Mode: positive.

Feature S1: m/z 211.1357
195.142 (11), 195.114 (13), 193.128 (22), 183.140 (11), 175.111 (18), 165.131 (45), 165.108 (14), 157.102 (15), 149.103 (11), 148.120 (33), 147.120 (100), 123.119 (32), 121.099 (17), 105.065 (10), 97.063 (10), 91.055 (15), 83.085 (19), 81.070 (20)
Mass differences fit CO to 183.140, CH2O2 to 165.131, CH2O2 + H2O to 147.120. Observed at 3.4 min.

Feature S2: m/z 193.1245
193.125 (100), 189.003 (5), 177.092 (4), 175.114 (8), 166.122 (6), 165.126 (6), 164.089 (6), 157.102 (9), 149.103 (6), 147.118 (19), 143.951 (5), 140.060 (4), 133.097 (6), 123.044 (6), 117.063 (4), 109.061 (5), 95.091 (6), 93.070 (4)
Mass differences fit H2O to 175.114, 2 H2O to 157.102, CH2O2 to 147.118. By mass alone: 93.070 C7H9+. Observed at 3.4 min.

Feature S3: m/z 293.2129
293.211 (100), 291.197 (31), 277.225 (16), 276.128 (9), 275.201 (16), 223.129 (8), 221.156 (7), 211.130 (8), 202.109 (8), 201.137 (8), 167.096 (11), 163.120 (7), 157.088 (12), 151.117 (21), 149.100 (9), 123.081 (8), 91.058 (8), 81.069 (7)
Mass differences fit H2O to 275.201. Observed at 3.4 min.

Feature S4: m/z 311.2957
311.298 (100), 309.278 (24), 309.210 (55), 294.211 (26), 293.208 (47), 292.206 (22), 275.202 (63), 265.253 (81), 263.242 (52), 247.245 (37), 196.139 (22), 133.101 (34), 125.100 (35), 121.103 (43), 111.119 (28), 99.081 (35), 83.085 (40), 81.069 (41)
Likely formula C20H38O2 ([M+H]+, ion C20H39O2+). Much of the strong signal is not assigned to this ion. Observed at 3.4 min.

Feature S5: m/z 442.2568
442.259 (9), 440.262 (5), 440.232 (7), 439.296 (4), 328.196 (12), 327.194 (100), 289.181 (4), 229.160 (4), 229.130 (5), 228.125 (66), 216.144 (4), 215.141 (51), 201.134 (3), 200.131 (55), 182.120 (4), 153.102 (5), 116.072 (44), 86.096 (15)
Tentatively COC(=O)CCC(=O)NC(CC(C)C)C(=O)NC(C(=O)N1CCCC1C(=O)O)C(C)C or a related isomer (C21H35N3O7, [M+H]+). Likely class: Carboxylic acids and derivatives. Observed at 3.4 min.
Candidates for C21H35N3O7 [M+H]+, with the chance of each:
COC(=O)CCC(=O)NC(CC(C)C)C(=O)NC(C(=O)N1CCCC1C(=O)O)C(C)C 0.11
CC(C)CC(NC(=O)CCCC(=O)O)C(=O)NC(C(=O)N1CCCC1C(=O)O)C(C)C (in silico) 0.03
other 0.86
Fragment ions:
86.096: C5H12N+
116.072: C5H10NO2+
153.102: C8H13N2O+
228.125: C11H18NO4+
442.259: C21H36N3O7+ precursor

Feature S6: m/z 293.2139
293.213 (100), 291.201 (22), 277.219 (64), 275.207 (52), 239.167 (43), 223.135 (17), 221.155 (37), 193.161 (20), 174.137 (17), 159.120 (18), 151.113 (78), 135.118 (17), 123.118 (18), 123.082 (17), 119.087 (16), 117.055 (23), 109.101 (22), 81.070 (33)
By mass alone: 135.118 C10H15+, 123.118 C9H15+, 109.101 C8H13+. Observed at 3.4 min.

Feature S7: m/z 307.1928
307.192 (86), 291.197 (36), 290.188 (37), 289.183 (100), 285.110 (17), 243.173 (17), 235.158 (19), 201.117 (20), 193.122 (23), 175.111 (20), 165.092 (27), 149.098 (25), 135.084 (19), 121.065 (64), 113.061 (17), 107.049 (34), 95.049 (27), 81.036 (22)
Best ion formula, uncertain: C18H27O4+. The call may need more than this one scan. Observed at 3.3 min.
Fragment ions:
95.049: C6H7O+
107.049: C7H7O+
113.061: C6H9O2+
121.065: C8H9O+
149.098: C10H13O+
165.092: C10H13O2+
175.111: C12H15O+
193.122: C12H17O2+
243.173: C17H23O+ (loss of CH2O2 + H2O)
307.192: C18H27O4+ precursor

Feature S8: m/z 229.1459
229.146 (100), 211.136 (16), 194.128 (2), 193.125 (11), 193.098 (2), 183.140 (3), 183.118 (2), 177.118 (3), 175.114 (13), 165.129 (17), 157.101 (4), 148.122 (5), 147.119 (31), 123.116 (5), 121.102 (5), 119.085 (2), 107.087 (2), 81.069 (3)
Mass differences fit H2O to 211.136, 2 H2O to 193.125, 3 H2O to 175.114, CH2O2 + H2O to 165.129. By mass alone: 121.102 C9H13+. Observed at 3.4 min.

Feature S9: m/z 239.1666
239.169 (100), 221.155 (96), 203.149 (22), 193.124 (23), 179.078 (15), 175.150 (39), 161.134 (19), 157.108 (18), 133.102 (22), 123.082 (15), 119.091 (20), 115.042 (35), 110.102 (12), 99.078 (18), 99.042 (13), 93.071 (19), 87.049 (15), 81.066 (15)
Mass differences fit H2O to 221.155, C2H6O to 193.124, CH2O2 + H2O to 175.150. By mass alone: 123.082 C8H11O+, 93.071 C7H9+. Observed at 3.4 min.

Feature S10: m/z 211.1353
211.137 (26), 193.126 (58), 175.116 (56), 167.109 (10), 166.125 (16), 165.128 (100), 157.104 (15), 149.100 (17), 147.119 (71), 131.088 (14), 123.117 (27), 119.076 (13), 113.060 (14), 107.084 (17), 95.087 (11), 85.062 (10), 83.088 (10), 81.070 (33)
Mass differences fit 2 H2O to 175.116, 3 H2O to 157.104, CH2O2 + H2O to 147.119. By mass alone: 123.117 C9H15+, 95.087 C7H11+, 81.070 C6H9+. Observed at 3.4 min.

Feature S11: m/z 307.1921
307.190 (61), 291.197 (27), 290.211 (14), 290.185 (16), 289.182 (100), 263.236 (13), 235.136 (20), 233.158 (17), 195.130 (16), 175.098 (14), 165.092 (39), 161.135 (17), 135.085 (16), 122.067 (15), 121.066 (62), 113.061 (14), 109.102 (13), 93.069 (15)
Best ion formula, uncertain: C18H27O4+. Observed at 3.3 min.
Fragment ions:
93.069: C7H9+
109.102: C8H13+
113.061: C6H9O2+
121.066: C8H9O+
165.092: C10H13O2+
289.182: C18H25O3+ (loss of H2O)
307.190: C18H27O4+ precursor

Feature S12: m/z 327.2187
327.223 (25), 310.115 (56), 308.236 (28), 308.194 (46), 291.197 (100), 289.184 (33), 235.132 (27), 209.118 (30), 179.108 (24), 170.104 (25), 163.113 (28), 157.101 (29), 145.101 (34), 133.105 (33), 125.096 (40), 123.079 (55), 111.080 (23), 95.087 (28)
Mass differences fit 2 H2O to 291.197. By mass alone: 95.087 C7H11+. Observed at 3.4 min.

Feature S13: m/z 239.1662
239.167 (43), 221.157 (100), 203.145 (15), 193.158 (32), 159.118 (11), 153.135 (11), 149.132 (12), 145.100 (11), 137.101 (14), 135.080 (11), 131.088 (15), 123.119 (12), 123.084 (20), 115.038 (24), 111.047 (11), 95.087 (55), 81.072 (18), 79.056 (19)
Best ion formula, uncertain: C14H23O3+. Observed at 3.4 min.

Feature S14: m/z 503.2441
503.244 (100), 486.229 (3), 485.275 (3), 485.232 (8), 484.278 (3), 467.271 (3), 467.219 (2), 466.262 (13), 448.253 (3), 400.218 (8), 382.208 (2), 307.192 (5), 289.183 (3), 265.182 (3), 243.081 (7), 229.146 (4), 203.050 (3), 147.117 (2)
Best ion formula, uncertain: C26H40NaO6S+. Another ion of the same compound would help confirm this. Observed at 3.4 min.
Fragment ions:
147.117: C11H15+
229.146: C12H21O4+
289.183: C15H29O3S+
485.232: C26H38NaO5S+ (loss of H2O)
503.244: C26H40NaO6S+ precursor

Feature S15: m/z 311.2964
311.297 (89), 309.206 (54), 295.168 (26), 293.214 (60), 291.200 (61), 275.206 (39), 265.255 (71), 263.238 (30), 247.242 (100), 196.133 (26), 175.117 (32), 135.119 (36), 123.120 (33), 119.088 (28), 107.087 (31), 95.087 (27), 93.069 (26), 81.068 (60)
Best ion formula, uncertain: C20H39O2+. Much of the strong signal is not assigned to this ion. Observed at 3.4 min.

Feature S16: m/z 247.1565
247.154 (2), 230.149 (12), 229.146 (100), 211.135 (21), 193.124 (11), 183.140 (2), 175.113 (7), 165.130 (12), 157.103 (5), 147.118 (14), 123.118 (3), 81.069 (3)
Likely formula C12H22O5 ([M+H]+, ion C12H23O5+). Observed at 3.4 min.

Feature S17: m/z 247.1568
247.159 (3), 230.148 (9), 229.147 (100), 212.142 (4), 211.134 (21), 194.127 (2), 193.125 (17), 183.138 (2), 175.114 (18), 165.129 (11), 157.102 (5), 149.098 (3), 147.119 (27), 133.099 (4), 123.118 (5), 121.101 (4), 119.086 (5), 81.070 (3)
Best ion formula, uncertain: C12H23O5+. This scan alone may not settle the call. Observed at 3.3 min.

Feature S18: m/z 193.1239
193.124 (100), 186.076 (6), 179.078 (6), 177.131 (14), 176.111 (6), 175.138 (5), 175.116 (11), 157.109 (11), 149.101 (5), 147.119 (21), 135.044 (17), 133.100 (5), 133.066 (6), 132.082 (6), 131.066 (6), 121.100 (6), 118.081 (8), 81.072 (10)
The ion is C12H17O2+. This scan alone may not settle the call. Observed at 3.4 min.

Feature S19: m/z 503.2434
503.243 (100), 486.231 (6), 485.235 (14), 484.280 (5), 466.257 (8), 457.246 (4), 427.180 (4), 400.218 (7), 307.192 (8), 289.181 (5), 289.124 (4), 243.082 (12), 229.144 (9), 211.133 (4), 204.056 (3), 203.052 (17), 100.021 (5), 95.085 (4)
Best ion formula, uncertain: C26H40NaO6S+. Another ion of the same compound would help confirm this. Observed at 3.4 min.
Fragment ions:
95.085: C7H11+
211.133: C12H19O3+
229.144: C12H21O4+
485.235: C26H38NaO5S+ (loss of H2O)
503.243: C26H40NaO6S+ precursor

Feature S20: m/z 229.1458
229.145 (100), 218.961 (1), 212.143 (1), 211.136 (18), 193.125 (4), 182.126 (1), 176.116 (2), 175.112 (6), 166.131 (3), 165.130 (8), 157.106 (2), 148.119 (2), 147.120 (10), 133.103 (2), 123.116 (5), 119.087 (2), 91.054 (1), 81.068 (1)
The ion is C12H21O4+. This scan alone may not settle the call. Observed at 3.4 min.

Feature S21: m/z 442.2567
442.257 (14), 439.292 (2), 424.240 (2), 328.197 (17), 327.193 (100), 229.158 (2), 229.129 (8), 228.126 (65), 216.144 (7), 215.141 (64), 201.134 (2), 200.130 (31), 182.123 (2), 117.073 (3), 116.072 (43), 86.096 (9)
Tentatively COC(=O)CCC(=O)NC(CC(C)C)C(=O)NC(C(=O)N1CCCC1C(=O)O)C(C)C or a related isomer (C21H35N3O7, [M+H]+). Likely class: Carboxylic acids and derivatives. Observed at 3.3 min.
Candidates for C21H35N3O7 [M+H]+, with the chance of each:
COC(=O)CCC(=O)NC(CC(C)C)C(=O)NC(C(=O)N1CCCC1C(=O)O)C(C)C 0.11
CC(C)CC(NC(=O)CCCC(=O)O)C(=O)NC(C(=O)N1CCCC1C(=O)O)C(C)C (in silico) 0.03
other 0.86
Fragment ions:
86.096: C5H12N+
116.072: C5H10NO2+
442.257: C21H36N3O7+ precursor

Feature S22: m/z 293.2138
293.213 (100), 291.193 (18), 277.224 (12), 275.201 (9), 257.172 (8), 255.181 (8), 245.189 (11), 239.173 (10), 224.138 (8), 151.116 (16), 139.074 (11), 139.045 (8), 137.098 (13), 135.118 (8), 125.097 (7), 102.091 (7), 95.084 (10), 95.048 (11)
Mass differences fit H2O to 275.201. By mass alone: 135.118 C10H15+, 125.097 C8H13O+. Observed at 3.4 min.

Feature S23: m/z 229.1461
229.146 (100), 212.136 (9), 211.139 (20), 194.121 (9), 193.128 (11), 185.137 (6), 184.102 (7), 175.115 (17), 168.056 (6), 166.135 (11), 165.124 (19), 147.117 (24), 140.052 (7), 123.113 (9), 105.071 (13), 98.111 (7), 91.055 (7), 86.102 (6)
Mass differences fit 3 H2O to 175.115. Observed at 3.3 min.

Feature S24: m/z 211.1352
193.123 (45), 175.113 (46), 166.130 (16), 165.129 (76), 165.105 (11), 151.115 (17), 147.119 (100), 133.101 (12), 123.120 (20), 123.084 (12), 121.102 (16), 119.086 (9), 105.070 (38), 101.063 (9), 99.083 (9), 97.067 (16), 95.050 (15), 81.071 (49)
The ion is C12H19O3+. This scan alone may not settle the call. Observed at 3.4 min.

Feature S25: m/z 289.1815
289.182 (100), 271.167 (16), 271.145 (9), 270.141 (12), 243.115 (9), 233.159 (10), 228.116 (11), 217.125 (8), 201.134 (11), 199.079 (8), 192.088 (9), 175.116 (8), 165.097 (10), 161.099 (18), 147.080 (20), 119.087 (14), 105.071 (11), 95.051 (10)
Best ion formula, uncertain: C18H25O3+. Observed at 3.3 min.

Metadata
Organism: Mus musculus
Acquired on: maXis
Preparation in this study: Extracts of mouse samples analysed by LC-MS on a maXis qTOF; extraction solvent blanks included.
Sample metadata: model: MUP-uPA; genotype: Cd8a knockout
Title: Steatohepatitis progresses to cancer via immunosuppression of HCC
Tags: HCC, NAFLD, NASH
